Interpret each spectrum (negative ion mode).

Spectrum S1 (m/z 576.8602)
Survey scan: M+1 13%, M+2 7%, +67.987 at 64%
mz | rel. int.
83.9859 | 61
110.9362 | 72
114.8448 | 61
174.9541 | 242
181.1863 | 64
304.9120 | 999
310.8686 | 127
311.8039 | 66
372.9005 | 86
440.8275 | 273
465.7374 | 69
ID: Likely inorganic or metal-containing ion. Retention time: 13 s. CE 25.

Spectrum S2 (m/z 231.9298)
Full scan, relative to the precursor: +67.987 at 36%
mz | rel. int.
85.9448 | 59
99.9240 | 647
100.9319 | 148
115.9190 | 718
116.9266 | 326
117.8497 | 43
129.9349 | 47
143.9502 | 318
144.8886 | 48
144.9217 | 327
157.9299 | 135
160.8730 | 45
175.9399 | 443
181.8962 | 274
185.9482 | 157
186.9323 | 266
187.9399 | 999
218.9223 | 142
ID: Likely inorganic or metal-containing ion. Retention time: 13 s. CE 25.

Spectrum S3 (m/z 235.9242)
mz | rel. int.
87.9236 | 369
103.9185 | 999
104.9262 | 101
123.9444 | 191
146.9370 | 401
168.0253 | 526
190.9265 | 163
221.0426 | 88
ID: Likely inorganic or metal-containing ion. Retention time: 14 s. CE 25.

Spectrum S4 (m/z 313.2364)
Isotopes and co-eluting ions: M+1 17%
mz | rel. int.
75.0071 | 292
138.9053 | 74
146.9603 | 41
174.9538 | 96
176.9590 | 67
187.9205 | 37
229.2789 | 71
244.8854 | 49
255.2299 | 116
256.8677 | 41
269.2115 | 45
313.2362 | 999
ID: Best ion formula, uncertain: C18H33O4-. Retention time: 14 s. CE 25.

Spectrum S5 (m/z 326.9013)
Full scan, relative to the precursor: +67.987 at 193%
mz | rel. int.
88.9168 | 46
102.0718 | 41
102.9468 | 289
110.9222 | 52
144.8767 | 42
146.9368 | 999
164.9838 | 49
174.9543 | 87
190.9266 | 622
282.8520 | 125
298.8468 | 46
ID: Likely inorganic or metal-containing ion. Retention time: 14 s. CE 25.

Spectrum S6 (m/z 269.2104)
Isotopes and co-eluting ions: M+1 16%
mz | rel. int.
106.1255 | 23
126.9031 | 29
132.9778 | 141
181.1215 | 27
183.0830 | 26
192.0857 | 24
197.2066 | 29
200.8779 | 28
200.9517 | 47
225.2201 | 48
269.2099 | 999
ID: Ion formula C16H29O3-; adduct and structure open. This scan alone may not settle the call. Retention time: 14 s. CE 25.

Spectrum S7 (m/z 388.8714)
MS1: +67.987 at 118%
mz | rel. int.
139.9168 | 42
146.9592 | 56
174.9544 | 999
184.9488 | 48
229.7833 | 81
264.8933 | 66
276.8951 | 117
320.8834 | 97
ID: Likely inorganic or metal-containing ion. Retention time: 14 s. CE 25.

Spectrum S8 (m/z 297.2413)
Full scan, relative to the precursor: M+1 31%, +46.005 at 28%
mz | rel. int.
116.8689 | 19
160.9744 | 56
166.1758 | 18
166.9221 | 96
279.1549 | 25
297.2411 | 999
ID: Best ion formula, uncertain: C18H33O3-. This scan alone may not settle the call. Retention time: 14 s. CE 25.

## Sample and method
Sample origin: Mus musculus
Mass spectrometer: Thermo Q Exactive Plus Orbitrap
Study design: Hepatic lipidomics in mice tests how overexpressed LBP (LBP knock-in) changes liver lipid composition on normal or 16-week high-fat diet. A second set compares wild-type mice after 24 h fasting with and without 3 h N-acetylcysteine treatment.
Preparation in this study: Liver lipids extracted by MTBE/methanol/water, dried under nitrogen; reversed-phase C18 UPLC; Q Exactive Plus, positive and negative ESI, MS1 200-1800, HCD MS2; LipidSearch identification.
Sample: time: 16 weeks; treatment: high-fat diet; genotype: LBP overexpression knock-in (LBP KI/KI); material: liver; method: negative mode, reversed phase C18
Dataset: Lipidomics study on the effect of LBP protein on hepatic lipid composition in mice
